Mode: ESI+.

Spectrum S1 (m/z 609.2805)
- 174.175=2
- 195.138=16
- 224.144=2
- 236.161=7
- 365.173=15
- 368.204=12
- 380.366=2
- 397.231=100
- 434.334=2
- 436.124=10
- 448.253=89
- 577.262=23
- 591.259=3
The ion is C33H41N2O9+. A better scan would help confirm this. tR 14.3 min. Energy setting: 35.

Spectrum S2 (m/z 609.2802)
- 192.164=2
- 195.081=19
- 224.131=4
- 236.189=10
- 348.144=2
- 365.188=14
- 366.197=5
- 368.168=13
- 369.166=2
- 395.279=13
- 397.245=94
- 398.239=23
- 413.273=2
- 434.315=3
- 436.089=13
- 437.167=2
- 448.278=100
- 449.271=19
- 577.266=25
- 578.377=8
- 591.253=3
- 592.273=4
Ion formula probably C33H41N2O9+. A better scan would help confirm this. tR 14.2 min. Energy setting: 35.

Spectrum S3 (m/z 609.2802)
- 174.178=2
- 195.094=20
- 224.259=3
- 236.081=10
- 336.230=3
- 365.219=12
- 366.291=5
- 368.146=12
- 369.258=2
- 395.188=10
- 397.215=100
- 398.229=23
- 413.375=2
- 434.248=2
- 436.125=13
- 437.229=3
- 448.212=88 C27H30NO5+ (loss of C6H11NO4)
- 449.227=21 C23H33N2O7+ (loss of C10H8O2)
- 577.233=19
- 578.266=8
- 591.316=3
- 592.236=4
Tentatively Reserpine, COC(=O)C1C2CC3c4[nH]c5cc(OC)ccc5c4CCN3CC2CC(OC(=O)c2cc(OC)c(OC)c(OC)c2)C1OC (C33H40N2O9, [M+H]+). tR 14.0 min. Energy setting: 35.
Ranked candidates for C33H40N2O9 [M+H]+: Reserpine, COC(=O)C1C2CC3c4[nH]c5cc(OC)ccc5c4CCN3CC2CC(OC(=O)c2cc(OC)c(OC)c(OC)c2)C1OC, p=0.56; Methoserpidine, COC(=O)C1C2CC3c4[nH]c5ccc(OC)cc5c4CCN3CC2CC(OC(=O)c2cc(OC)c(OC)c(OC)c2)C1OC, p=0.07; something else, p=0.37

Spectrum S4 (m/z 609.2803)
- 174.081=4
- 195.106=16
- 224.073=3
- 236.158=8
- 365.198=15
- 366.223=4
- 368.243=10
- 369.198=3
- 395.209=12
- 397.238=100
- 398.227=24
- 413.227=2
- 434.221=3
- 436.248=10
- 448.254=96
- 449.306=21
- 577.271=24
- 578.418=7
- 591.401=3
Ion formula probably C33H41N2O9+. A better scan would help confirm this. tR 14.4 min. Energy setting: 35.

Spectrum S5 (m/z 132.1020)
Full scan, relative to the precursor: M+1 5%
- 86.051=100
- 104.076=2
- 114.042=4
Ion formula probably C6H14NO2+. A better scan would help confirm this. Some main peaks are unassigned, so the spectrum may be mixed. tR 14.1 min. Energy setting: 35.

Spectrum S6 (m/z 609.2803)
- 174.183=3
- 195.055=20 C12H7N2O+
- 224.154=3
- 236.138=8
- 336.217=3
- 365.248=15 C25H33O2+
- 366.205=5 C23H28NO3+
- 368.148=12 C21H22NO5+
- 369.149=3
- 380.287=3
- 395.209=10
- 397.219=100
- 398.216=23 C20H32NO7+
- 413.236=2
- 436.226=13 C30H30NO2+ (loss of C3H11NO7)
- 437.227=3
- 448.227=97 C31H30NO2+ (loss of C2H11NO7)
- 449.265=21
- 577.205=22
- 578.373=8
- 591.238=3
- 592.349=3
Ion formula probably C33H41N2O9+. tR 14.3 min. Energy setting: 35.

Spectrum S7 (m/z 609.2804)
- 174.148=3
- 195.103=19 C11H15O3+
- 224.154=3
- 236.176=8
- 336.313=3
- 348.288=3
- 365.220=12
- 366.365=6
- 368.202=12 C26H26NO+
- 380.169=3
- 395.230=11
- 397.200=100
- 398.245=20
- 434.297=3
- 436.127=14
- 437.288=2
- 448.215=100
- 449.231=23
- 577.320=25
- 578.387=7
- 591.321=3
- 592.335=3
Tentatively Reserpine, COC(=O)C1C2CC3c4[nH]c5cc(OC)ccc5c4CCN3CC2CC(OC(=O)c2cc(OC)c(OC)c(OC)c2)C1OC (C33H40N2O9, [M+H]+). A better scan would help confirm this. tR 14.1 min. Energy setting: 35.
Ranked candidates for C33H40N2O9 [M+H]+: Reserpine, COC(=O)C1C2CC3c4[nH]c5cc(OC)ccc5c4CCN3CC2CC(OC(=O)c2cc(OC)c(OC)c(OC)c2)C1OC, p=0.51; Methoserpidine, COC(=O)C1C2CC3c4[nH]c5ccc(OC)cc5c4CCN3CC2CC(OC(=O)c2cc(OC)c(OC)c(OC)c2)C1OC, p=0.22; something else, p=0.27

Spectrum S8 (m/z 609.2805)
- 174.108=3
- 195.116=16 C15H15+
- 224.124=3
- 236.168=9
- 365.168=14
- 366.336=5
- 368.108=10
- 369.242=2
- 395.246=10
- 397.198=100
- 398.251=21
- 434.227=3
- 436.112=14
- 437.165=3
- 448.221=94
- 449.278=19 C28H37N2O3+ (loss of C5H4O6)
- 577.288=22
- 578.252=7
- 591.389=3
- 592.248=3
Likely Reserpine, COC(=O)C1C2CC3c4[nH]c5cc(OC)ccc5c4CCN3CC2CC(OC(=O)c2cc(OC)c(OC)c(OC)c2)C1OC or a close isomer (C33H40N2O9, [M+H]+). A better scan would help confirm this. tR 14.4 min. Energy setting: 35.
Ranked candidates for C33H40N2O9 [M+H]+: Reserpine, COC(=O)C1C2CC3c4[nH]c5cc(OC)ccc5c4CCN3CC2CC(OC(=O)c2cc(OC)c(OC)c(OC)c2)C1OC, p=0.40; Methoserpidine, COC(=O)C1C2CC3c4[nH]c5ccc(OC)cc5c4CCN3CC2CC(OC(=O)c2cc(OC)c(OC)c(OC)c2)C1OC, p=0.14; something else, p=0.46

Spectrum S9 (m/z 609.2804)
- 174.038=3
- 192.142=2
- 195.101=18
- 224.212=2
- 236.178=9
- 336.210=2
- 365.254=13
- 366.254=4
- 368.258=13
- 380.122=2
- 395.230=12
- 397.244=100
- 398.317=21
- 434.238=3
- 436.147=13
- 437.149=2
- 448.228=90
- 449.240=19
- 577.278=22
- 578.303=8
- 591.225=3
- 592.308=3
Ion formula probably C33H41N2O9+. A better scan would help confirm this. tR 14.1 min. Energy setting: 35.

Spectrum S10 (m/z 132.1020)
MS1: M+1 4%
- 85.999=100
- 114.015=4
Ion formula probably C6H14NO2+. Some main peaks are unassigned, so the spectrum may be mixed. tR 14.1 min. Energy setting: 35.

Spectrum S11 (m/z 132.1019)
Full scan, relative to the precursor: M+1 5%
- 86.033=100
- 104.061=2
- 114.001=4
Ion formula probably C6H14NO2+. Some main peaks are unassigned, so the spectrum may be mixed. tR 14.3 min. Energy setting: 35.

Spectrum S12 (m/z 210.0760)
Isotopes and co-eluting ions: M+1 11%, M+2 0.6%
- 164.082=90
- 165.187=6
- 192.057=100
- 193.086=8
Ion formula probably C10H12NO4+. A better scan would help confirm this. Some main peaks are unassigned, so the spectrum may be mixed. tR 14.4 min. Energy setting: 35.

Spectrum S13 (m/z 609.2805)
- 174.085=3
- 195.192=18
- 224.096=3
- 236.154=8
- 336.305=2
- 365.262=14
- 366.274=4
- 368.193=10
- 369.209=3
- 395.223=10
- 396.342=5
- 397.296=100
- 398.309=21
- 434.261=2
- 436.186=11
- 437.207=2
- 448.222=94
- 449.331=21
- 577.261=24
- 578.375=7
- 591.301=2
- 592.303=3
The ion is C33H41N2O9+. A better scan would help confirm this. tR 14.3 min. Energy setting: 35.

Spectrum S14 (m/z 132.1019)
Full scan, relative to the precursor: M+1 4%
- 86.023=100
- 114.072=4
Ion formula probably C6H14NO2+. Some main peaks are unassigned, so the spectrum may be mixed. tR 14.1 min. Energy setting: 35.

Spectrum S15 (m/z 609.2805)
- 174.121=2
- 192.144=2
- 195.080=18 C14H11O+
- 224.231=3
- 236.085=7
- 336.218=2
- 348.181=3
- 365.222=16 C23H29N2O2+
- 366.182=4
- 368.225=10
- 380.236=2
- 395.201=11
- 397.220=100
- 398.194=21
- 434.297=2
- 436.159=13 C21H26NO9+ (loss of C12H15N)
- 437.195=3
- 448.208=96
- 449.238=23
- 577.217=25
- 578.381=6
- 592.266=3
[M+H]+ of C33H40N2O9, probably Reserpine, COC(=O)C1C2CC3c4[nH]c5cc(OC)ccc5c4CCN3CC2CC(OC(=O)c2cc(OC)c(OC)c(OC)c2)C1OC. Likely class: Yohimbine alkaloids. A better scan would help confirm this. tR 14.1 min. Energy setting: 35.
Ranked candidates for C33H40N2O9 [M+H]+: Reserpine, COC(=O)C1C2CC3c4[nH]c5cc(OC)ccc5c4CCN3CC2CC(OC(=O)c2cc(OC)c(OC)c(OC)c2)C1OC, p=0.85; Methoserpidine, COC(=O)C1C2CC3c4[nH]c5ccc(OC)cc5c4CCN3CC2CC(OC(=O)c2cc(OC)c(OC)c(OC)c2)C1OC, p=0.05; something else, p=0.10

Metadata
Organism listed for the study: Cucurbita maxima
Acquired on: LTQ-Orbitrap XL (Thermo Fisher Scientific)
Run details: isolate: KDRI2022_SE67_CM0001; tissue: fruit; organism: Cucurbita maxima
Title: LC-MS analysis of boiled squash
